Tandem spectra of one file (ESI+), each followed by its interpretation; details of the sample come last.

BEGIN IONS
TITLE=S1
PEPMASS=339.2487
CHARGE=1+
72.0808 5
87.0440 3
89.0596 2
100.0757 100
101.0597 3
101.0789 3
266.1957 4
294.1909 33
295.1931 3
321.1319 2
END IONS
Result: Precursor loses C2H7N to 294.1909. Small ions: 100.0757 C5H10NO+. Formula candidates: C15H35N2O6+ 0.27. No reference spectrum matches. RT 153 s.

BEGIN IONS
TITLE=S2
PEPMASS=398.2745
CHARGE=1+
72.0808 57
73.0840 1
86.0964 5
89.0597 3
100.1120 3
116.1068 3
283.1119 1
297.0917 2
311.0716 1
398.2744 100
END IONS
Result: Tentative composition C18H40NO8+. This ion alone may not settle the call. Estimated probability 0.74. RT 142 s.

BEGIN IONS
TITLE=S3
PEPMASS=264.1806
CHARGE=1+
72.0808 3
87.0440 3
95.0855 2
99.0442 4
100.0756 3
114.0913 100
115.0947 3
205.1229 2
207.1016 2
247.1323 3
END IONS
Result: Tentative composition C12H26NO5+. Estimated probability 0.59. RT 151 s.
Ranked candidates for C12H25NO5 [M+H]+: 21% 1,4,7,10,13-pentaoxa-16-azacyclooctadecane, C1COCCOCCOCCOCCOCCN1; 11% CC(C)C(=O)NCCOCCOCCOCCO; 7% N-[2-[2-[2-(2-hydroxyethoxy)ethoxy]ethoxy]ethyl]butanamide, CCCC(=O)NCCOCCOCCOCCO; 61% something else

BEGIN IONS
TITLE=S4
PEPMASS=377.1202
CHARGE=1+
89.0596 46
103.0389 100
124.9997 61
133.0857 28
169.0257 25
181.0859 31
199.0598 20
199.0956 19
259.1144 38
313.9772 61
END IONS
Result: Small ions: 133.0857 C6H13O3+, 103.0389 C4H7O3+, 89.0596 C4H9O2+. Possible markers: 133.0857 (polyethylene glycol unit), 89.0596 (polyethylene glycol unit). Formula: undetermined. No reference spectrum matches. RT 36 s.

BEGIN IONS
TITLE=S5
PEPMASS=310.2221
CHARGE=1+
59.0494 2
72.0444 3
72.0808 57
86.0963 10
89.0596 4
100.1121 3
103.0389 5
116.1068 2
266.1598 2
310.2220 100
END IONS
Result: Tentative composition C14H32NO6+. Estimated probability 0.79. RT 49 s.

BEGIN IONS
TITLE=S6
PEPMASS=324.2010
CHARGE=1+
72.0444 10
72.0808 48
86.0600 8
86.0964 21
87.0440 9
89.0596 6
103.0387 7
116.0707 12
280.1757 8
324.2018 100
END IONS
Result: Small ions: 116.0707 C5H10NO2+, 103.0387 C4H7O3+, 89.0596 C4H9O2+, 87.0440 C4H7O2+, 86.0964 C5H12N+, 86.0600 C4H8NO+, 72.0808 C4H10N+, 72.0444 C3H6NO+. Possible markers: 86.0964 (leucine or isoleucine immonium). Formula candidates: C14H30NO7+ 0.88. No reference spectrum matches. RT 39 s.

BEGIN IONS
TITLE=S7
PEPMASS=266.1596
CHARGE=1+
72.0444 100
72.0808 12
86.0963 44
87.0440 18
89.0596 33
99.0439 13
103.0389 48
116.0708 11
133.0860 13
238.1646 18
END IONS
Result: Precursor loses CO to 238.1646, C6H12O6 to 86.0963. Tentative composition C11H24NO6+. Estimated probability 0.83. RT 49 s.

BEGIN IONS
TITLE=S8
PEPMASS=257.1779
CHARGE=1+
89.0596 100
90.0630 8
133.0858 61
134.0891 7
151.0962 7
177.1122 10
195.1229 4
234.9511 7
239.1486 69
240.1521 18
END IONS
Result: Formula: undetermined. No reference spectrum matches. RT 37 s.

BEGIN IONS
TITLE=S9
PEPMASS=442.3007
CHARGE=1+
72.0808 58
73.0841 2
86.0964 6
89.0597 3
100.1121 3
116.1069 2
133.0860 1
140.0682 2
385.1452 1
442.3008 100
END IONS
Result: Tentative composition C20H44NO9+. This ion alone may not settle the call. Estimated probability 0.81. RT 157 s.

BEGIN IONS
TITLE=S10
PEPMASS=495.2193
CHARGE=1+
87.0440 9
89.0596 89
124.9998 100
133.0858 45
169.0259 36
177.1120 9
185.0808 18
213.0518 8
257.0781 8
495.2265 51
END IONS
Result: Small ions: 133.0858 C6H13O3+, 89.0596 C4H9O2+, 87.0440 C4H7O2+. Possible markers: 133.0858 (polyethylene glycol unit), 89.0596 (polyethylene glycol unit). Formula candidates: C23H36NaO10+ 0.36. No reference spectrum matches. RT 148 s.

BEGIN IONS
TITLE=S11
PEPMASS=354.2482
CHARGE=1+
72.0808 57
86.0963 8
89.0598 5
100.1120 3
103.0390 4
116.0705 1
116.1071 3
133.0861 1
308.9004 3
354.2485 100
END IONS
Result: Tentative composition C16H36NO7+. This ion alone may not settle the call. Estimated probability 0.68. RT 89 s.

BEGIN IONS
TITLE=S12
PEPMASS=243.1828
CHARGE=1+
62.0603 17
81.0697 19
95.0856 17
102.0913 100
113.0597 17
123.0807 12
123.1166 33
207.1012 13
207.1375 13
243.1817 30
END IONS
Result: Small ions: 123.1166 C9H15+, 102.0913 C5H12NO+, 95.0856 C7H11+, 81.0697 C6H9+, 62.0603 C2H8NO+. Formula: undetermined. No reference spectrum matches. RT 99 s.

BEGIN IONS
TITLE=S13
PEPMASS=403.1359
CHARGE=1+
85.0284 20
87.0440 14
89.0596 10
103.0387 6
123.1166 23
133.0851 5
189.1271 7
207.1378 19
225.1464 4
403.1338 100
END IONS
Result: Tentative composition C19H24NaO8+. This scan alone may not settle the call. Estimated probability 0.78. RT 136 s.

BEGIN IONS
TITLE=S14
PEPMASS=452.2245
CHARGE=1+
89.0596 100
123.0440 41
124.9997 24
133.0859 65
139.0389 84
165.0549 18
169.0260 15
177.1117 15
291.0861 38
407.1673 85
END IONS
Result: Precursor loses C2H7N to 407.1673. Small ions: 139.0389 C7H7O3+, 133.0859 C6H13O3+, 123.0440 C7H7O2+, 89.0596 C4H9O2+. Possible markers: 133.0859 (polyethylene glycol unit), 89.0596 (polyethylene glycol unit). Formula candidates: C21H35NNaO8+ 0.09. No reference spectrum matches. RT 45 s.

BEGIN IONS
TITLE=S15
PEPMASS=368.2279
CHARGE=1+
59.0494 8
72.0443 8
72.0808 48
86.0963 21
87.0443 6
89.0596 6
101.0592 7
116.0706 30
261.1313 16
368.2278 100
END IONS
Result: Tentative composition C16H34NO8+. This ion alone may not settle the call. Estimated probability 0.58. RT 62 s.

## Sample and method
Source given for the study: built environment
Instrument: Q Exactive
Study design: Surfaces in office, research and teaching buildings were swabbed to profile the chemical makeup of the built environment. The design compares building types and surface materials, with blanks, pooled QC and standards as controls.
Extract: 50% ethanol
Surface location: 2nd floor west lounge
Setting: research building
Method: C18 positive ESI Q Exactive Plus
Material: whiteboard surface swab
Title: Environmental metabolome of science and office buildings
